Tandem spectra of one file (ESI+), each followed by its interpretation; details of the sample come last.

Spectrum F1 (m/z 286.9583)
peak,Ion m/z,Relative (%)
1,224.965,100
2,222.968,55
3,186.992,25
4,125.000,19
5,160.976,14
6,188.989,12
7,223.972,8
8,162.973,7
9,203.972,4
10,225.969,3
Ion formula C6H13Cl3O4P+; adduct and structure open. The selected precursor is its M+2 isotope peak. Eluted at 42.2 min.

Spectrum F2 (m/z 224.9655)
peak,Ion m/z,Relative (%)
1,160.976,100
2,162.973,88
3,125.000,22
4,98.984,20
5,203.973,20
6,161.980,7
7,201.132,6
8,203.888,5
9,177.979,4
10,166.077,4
Reads as inorganic or metal-containing ion. Eluted at 42.2 min.

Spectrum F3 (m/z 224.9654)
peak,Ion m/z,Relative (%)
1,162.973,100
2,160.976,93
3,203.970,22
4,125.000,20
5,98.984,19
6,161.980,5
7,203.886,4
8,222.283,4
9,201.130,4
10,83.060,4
Reads as inorganic or metal-containing ion. Eluted at 42.3 min.

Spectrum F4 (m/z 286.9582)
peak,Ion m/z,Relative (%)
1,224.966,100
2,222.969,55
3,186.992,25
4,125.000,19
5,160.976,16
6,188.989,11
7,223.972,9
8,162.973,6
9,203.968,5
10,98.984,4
Ion formula probably C6H13Cl3O4P+. The selected precursor is its M+2 isotope peak. Eluted at 42.4 min.

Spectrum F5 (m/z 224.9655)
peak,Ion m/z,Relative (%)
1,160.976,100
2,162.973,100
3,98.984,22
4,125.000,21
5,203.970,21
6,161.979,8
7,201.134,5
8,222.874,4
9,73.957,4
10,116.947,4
Reads as inorganic or metal-containing ion. Eluted at 42.4 min.

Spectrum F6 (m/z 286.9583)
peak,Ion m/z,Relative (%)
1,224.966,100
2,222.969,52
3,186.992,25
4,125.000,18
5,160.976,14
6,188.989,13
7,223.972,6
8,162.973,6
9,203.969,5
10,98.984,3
Ion formula probably C6H13Cl3O4P+. The selected precursor is its M+2 isotope peak. Eluted at 42.5 min.

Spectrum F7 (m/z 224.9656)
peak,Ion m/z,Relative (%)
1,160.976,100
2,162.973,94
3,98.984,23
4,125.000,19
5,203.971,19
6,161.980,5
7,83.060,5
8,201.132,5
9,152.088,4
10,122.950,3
Reads as inorganic or metal-containing ion. Eluted at 42.5 min.

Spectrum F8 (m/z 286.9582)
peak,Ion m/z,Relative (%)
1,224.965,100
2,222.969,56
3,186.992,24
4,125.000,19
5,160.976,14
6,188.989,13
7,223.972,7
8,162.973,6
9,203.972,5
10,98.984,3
Ion formula probably C6H13Cl3O4P+. The selected precursor is its M+2 isotope peak. Eluted at 42.5 min.

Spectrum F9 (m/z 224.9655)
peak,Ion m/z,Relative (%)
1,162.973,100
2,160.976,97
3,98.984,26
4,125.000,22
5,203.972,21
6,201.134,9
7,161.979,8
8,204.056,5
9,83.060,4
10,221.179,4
Reads as inorganic or metal-containing ion. Eluted at 42.6 min.

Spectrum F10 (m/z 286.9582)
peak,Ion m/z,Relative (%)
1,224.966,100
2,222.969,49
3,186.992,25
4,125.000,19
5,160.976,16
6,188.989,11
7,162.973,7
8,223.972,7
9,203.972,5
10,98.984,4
Ion formula C6H13Cl3O4P+; adduct and structure open. The selected precursor is its M+2 isotope peak. Eluted at 42.6 min.

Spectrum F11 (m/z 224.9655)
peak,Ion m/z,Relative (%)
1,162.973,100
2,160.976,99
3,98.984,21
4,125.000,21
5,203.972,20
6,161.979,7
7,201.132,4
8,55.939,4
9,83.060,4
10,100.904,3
Reads as inorganic or metal-containing ion. Eluted at 42.6 min.

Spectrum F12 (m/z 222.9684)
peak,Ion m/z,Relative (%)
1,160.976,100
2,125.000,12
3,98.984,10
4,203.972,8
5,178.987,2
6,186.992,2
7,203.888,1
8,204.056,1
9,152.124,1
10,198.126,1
Ion formula probably C4H10Cl2O4P+. Class: Organic phosphoric acids and derivatives. Possibly formed in the source. Eluted at 42.6 min.

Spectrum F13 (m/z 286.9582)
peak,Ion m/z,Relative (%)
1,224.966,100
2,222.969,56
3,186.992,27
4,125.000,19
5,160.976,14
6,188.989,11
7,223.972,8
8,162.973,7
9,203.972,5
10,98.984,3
Ion formula probably C6H13Cl3O4P+. The selected precursor is its M+2 isotope peak. Eluted at 42.7 min.

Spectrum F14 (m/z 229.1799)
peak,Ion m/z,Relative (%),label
1,155.107,100,C9H15O2+ loss of C4H10O
2,109.101,77,C8H13+ loss of C5H12O3
3,173.117,58,C9H17O3+ loss of C4H8
4,137.096,19,
5,67.054,13,C5H7+ loss of C8H18O3
6,119.086,12,C9H11+ loss of C4H14O3
7,203.972,9,
8,186.956,5,
9,183.076,5,
10,95.086,4,C7H11+ loss of C6H14O3
Likely formula C13H24O3 ([M+H]+, ion C13H25O3+). Eluted at 42.8 min.

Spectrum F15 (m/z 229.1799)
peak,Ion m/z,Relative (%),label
1,155.107,100,C9H15O2+ loss of C4H10O
2,109.101,79,C8H13+ loss of C5H12O3
3,173.117,61,C9H17O3+ loss of C4H8
4,137.096,22,
5,119.086,11,C9H11+ loss of C4H14O3
6,203.972,11,
7,67.054,9,C5H7+ loss of C8H18O3
8,183.076,6,
9,111.080,5,C7H11O+ loss of C6H14O2
10,186.956,4,
Likely formula C13H24O3 ([M+H]+, ion C13H25O3+). Eluted at 42.8 min.

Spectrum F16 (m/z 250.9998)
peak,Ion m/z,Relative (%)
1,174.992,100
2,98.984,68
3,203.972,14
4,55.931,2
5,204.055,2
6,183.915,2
Ranked ion formulas (unconfirmed): C5H8N4O4PS+, score 0.15. Eluted at 42.9 min.

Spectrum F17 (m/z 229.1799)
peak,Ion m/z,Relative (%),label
1,155.106,100,C9H15O2+ loss of C4H10O
2,109.101,70,C8H13+ loss of C5H12O3
3,173.117,59,C9H17O3+ loss of C4H8
4,137.096,19,
5,67.054,11,C5H7+ loss of C8H18O3
6,119.086,10,C9H11+ loss of C4H14O3
7,203.970,9,
8,186.956,6,
9,95.086,4,
10,183.076,3,
Likely formula C13H24O3 ([M+H]+, ion C13H25O3+). Eluted at 42.9 min.

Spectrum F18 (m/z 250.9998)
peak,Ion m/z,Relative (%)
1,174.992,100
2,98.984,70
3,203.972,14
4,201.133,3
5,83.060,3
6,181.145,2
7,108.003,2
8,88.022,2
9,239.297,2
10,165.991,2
Ranked ion formulas (unconfirmed): C5H8N4O4PS+, score 0.10. Eluted at 43.0 min.

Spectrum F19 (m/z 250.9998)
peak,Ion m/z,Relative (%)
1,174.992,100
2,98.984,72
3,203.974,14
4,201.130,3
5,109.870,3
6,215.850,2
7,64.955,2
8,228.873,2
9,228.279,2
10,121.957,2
[M+H]+ of C6H13Cl2O4P; best candidate, uncertain: Bis-(1-chloro-2-propyl) phosphate, CC(CCl)OP(=O)(O)OC(C)CCl. Eluted at 43.1 min.
Structure candidates for C6H13Cl2O4P [M+H]+, most likely first: Bis-(1-chloro-2-propyl) phosphate, CC(CCl)OP(=O)(O)OC(C)CCl 60%; other 40%

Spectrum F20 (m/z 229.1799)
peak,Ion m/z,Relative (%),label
1,155.107,100,C9H15O2+ loss of C4H10O
2,109.101,76,C8H13+ loss of C5H12O3
3,173.117,63,C9H17O3+ loss of C4H8
4,137.096,18,
5,67.054,12,C5H7+ loss of C8H18O3
6,119.086,12,C9H11+ loss of C4H14O3
7,203.974,8,
8,95.085,4,C7H11+ loss of C6H14O3
9,183.076,4,
10,210.168,3,
Likely formula C13H24O3 ([M+H]+, ion C13H25O3+). Eluted at 43.1 min.

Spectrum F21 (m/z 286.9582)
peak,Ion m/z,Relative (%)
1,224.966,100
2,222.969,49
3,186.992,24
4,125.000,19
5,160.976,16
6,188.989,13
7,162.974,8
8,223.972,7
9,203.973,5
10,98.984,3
Ion formula probably C6H13Cl3O4P+. The selected precursor is its M+2 isotope peak. Eluted at 43.2 min.

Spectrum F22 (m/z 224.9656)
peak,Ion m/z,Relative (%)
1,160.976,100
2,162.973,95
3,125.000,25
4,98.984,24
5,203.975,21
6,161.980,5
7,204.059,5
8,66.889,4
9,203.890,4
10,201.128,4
Reads as inorganic or metal-containing ion. Eluted at 43.3 min.

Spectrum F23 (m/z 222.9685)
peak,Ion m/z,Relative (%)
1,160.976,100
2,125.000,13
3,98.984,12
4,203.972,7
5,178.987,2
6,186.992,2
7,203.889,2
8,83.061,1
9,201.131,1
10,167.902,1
Ion formula probably C4H10Cl2O4P+. Possibly formed in the source. Eluted at 43.3 min.

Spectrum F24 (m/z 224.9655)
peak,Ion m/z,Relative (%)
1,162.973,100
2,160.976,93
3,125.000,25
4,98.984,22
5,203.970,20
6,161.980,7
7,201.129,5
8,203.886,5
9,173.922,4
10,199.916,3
Reads as inorganic or metal-containing ion. Eluted at 43.3 min.

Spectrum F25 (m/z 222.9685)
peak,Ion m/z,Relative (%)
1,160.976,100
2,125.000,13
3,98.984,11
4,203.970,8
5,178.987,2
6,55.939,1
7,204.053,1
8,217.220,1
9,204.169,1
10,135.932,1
Ion formula probably C4H10Cl2O4P+. Possibly formed in the source. Eluted at 43.4 min.

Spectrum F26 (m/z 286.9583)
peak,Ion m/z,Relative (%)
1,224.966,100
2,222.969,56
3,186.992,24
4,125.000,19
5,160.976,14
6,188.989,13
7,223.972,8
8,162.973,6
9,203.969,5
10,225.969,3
Ion formula C6H13Cl3O4P+; adduct and structure open. The selected precursor is its M+2 isotope peak. Eluted at 43.4 min.

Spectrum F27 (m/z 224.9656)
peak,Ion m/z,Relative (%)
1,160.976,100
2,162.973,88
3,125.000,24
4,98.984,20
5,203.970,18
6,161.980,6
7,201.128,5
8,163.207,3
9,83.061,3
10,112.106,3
Reads as inorganic or metal-containing ion. Eluted at 43.4 min.

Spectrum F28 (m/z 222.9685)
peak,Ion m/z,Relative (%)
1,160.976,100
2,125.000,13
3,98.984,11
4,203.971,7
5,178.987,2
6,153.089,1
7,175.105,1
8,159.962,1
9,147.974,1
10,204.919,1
Ion formula probably C4H10Cl2O4P+. Possibly formed in the source. Eluted at 43.5 min.

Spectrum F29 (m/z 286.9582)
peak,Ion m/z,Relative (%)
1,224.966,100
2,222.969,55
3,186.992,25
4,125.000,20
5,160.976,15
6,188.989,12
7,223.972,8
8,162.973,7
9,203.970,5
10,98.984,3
Ion formula C6H13Cl3O4P+; adduct and structure open. The selected precursor is its M+2 isotope peak. Eluted at 43.5 min.

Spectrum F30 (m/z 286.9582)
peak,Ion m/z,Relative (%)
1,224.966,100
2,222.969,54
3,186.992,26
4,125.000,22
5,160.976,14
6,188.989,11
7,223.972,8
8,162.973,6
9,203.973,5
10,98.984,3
Ion formula probably C6H13Cl3O4P+. The selected precursor is its M+2 isotope peak. Eluted at 43.6 min.

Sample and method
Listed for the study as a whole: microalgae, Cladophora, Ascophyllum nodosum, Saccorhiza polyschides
Instrument: LTQ Orbitrap
Extract: ethyl acetate
Material: microalgal culture extract
Strain: CCAP 860-7
Study: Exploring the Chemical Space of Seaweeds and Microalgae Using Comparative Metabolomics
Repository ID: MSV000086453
